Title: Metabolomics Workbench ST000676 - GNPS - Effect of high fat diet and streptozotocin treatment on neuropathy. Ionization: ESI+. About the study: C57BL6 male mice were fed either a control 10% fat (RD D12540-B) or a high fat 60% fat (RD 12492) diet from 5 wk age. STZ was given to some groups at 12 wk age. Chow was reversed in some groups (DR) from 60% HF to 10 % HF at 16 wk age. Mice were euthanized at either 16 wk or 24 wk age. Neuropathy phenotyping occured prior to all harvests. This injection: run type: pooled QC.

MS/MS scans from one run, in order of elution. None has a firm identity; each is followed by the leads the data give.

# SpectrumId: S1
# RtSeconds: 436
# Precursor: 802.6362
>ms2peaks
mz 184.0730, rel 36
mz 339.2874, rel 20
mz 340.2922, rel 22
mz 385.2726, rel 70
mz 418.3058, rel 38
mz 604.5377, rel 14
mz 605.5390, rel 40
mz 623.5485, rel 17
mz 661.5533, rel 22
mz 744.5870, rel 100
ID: Tentatively the lipid PC 37:1 (C45H88NO8P, [M+H]+). A better scan would help confirm this. Estimated probability 0.55.

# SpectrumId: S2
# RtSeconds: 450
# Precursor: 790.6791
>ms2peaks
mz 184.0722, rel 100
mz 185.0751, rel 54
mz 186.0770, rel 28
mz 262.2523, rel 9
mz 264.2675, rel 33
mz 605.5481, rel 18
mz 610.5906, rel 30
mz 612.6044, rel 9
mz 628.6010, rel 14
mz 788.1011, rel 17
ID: Likely the lipid SM 39:1;O2 (C44H89N2O6P, [M+NH4]+). Another ion of the same compound would help confirm this. Estimated probability 0.72.

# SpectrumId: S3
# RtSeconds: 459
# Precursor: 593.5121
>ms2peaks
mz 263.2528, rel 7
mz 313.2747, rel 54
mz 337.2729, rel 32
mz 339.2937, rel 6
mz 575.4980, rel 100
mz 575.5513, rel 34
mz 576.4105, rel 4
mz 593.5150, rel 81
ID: Tentative composition C37H69O5+. A better scan would help confirm this.

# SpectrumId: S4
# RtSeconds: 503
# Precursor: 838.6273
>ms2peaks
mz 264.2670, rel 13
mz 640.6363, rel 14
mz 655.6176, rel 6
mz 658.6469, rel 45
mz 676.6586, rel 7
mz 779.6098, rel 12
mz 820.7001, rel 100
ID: The ion is C48H89NO8P+.

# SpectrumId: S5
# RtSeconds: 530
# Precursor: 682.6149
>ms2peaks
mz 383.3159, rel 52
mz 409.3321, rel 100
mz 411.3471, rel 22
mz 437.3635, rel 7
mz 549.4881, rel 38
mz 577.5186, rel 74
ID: Formula candidates: C45H80NO3+ (92% of fragment height).

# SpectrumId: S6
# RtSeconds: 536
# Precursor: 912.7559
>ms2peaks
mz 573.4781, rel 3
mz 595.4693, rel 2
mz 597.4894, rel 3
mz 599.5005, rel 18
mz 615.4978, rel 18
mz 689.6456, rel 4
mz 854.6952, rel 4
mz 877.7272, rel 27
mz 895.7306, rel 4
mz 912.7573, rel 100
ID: Mass differences fit NH3 to 895.7306. Fragment formulas: 895.7306 C57H99O7+, 877.7272 C57H97O6+, 615.4978 C39H67O5+, 599.5005 C39H67O4+. Tentative composition C57H102NO7+.

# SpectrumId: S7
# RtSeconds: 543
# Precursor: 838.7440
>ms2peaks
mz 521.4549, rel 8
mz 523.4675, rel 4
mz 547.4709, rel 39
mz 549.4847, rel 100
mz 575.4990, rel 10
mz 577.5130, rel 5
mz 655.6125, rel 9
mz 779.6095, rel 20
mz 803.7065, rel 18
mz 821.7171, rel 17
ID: Mass differences fit NH3 to 821.7171, H2O + NH3 to 803.7065. Tentative composition C51H100NO7+.

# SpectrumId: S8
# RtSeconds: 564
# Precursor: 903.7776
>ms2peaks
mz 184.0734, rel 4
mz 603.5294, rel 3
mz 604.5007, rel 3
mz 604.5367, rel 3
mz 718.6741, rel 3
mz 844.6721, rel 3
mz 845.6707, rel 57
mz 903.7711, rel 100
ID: Tentative composition C55H103N2O7+. Another ion of the same compound would help confirm this.

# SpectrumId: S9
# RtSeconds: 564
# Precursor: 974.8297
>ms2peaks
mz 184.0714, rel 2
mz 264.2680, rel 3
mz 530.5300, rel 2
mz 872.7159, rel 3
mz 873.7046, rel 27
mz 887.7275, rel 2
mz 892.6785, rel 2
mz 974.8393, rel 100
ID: Tentative composition C60H112NO8+. Another ion of the same compound would help confirm this.

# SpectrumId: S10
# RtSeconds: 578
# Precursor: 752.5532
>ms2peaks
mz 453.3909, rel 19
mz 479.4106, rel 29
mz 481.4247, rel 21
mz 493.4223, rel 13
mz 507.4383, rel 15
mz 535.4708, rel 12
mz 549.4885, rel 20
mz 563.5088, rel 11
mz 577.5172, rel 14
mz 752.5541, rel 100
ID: Likely the lipid PE O-36:2 (C41H80NO7P, [M+Na]+). Another ion of the same compound would help confirm this. Estimated probability 0.83.

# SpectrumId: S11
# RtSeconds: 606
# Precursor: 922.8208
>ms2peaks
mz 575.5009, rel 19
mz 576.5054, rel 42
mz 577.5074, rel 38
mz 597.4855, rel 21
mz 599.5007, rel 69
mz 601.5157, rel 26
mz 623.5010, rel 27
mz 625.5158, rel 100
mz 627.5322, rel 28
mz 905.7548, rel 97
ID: Tentative composition C60H108NO5+. Another ion of the same compound would help confirm this. Estimated probability 0.53.

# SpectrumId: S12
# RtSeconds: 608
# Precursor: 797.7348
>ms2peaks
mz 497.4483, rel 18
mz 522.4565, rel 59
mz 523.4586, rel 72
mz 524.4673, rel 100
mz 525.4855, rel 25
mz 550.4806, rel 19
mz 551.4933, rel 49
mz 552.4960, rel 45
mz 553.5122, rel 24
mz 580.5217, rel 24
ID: Tentative composition C48H97N2O6+. Another ion of the same compound would help confirm this. Estimated probability 0.78.

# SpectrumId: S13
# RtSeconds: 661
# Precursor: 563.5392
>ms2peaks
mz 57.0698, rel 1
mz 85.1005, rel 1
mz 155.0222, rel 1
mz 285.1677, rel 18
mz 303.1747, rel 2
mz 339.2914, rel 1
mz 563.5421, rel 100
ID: Low-mass fragments fit 85.1005 C6H13+, 57.0698 C4H9+.

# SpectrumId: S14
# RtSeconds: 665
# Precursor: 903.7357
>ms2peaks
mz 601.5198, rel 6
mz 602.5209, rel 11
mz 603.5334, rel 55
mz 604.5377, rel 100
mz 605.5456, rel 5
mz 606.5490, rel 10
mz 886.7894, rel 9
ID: Tentative composition C57H100NaO6+.

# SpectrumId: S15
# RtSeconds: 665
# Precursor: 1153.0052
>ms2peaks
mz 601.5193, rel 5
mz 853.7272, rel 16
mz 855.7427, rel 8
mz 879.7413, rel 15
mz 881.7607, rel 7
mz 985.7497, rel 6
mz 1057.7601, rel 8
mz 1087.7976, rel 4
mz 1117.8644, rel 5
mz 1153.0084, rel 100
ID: Likely formula C73H130O8 ([M+NH4]+, ion C73H134NO8+).

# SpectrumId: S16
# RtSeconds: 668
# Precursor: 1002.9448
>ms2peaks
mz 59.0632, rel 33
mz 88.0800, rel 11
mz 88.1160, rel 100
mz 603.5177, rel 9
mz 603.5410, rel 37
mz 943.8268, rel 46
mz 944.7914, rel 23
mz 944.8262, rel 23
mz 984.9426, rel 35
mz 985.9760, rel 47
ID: Tentative composition C64H124NO6+. A better scan would help confirm this.

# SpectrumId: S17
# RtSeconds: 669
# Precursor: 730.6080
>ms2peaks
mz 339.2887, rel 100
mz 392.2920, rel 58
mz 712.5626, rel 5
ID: Formula candidates: C42H85NO6P+ (81% of fragment height). If right, neutral C42H84NO6P, [M+H]+.

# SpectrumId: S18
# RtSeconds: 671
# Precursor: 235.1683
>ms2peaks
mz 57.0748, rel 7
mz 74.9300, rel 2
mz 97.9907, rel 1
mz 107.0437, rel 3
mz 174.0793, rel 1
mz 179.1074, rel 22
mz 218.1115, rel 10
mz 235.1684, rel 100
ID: [M+H]+ of C15H22O2; a weak lead is 3,5-Ditert-butyl-4-hydroxybenzaldehyde, CC(C)(C)c1cc(C=O)cc(C(C)(C)C)c1O or something close to it. Estimated probability 0.55.
Structure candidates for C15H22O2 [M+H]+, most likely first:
  3,5-Ditert-butyl-4-hydroxybenzaldehyde, CC(C)(C)c1cc(C=O)cc(C(C)(C)C)c1O, p=43%
  3,5-Di-tert-butylsalicylaldehyde, CC(C)(C)c1cc(C=O)c(O)c(C(C)(C)C)c1, p=6%
  none of these, p=51%

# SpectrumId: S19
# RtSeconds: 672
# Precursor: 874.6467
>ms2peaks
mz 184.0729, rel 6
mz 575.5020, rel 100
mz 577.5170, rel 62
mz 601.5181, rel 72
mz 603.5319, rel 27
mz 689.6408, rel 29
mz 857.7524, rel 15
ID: Tentative composition C48H93NO10P+. Estimated probability 0.69.

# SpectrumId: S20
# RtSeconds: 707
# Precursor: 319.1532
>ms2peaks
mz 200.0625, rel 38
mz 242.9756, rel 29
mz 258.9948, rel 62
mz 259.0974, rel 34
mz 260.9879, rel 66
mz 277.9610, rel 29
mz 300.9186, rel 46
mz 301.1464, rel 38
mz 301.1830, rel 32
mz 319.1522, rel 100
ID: No annotation.

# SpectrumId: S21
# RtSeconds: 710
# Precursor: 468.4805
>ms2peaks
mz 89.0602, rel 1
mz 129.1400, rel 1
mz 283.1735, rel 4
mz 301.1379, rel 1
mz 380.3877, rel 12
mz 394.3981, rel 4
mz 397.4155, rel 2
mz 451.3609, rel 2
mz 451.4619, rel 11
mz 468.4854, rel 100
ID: Low-mass fragments fit 89.0602 C4H9O2+.

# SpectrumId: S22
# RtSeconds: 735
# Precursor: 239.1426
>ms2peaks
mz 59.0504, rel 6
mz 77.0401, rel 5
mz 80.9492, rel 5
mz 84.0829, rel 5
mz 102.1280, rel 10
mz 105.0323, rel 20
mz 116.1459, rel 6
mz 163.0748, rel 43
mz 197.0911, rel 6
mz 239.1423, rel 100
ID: Low-mass fragments fit 102.1280 C6H16N+.

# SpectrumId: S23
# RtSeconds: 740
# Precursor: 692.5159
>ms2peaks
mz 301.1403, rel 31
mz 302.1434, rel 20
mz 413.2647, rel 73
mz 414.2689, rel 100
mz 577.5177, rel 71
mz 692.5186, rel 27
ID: Assigned ions: 413.2647 C19H42O7P+, 301.1403 C11H26O7P+. Tentative composition C37H75NO8P+. Class: Glycerophospholipids. Estimated probability 0.82.

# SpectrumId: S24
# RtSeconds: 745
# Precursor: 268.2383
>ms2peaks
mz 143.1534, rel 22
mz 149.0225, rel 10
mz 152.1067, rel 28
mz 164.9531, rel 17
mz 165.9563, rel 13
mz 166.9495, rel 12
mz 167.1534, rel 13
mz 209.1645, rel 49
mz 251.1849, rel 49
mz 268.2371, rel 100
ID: Mass differences fit C3H9N to 209.1645. Low-mass fragments fit 167.1534 C10H19N2+, 143.1534 C8H19N2+.
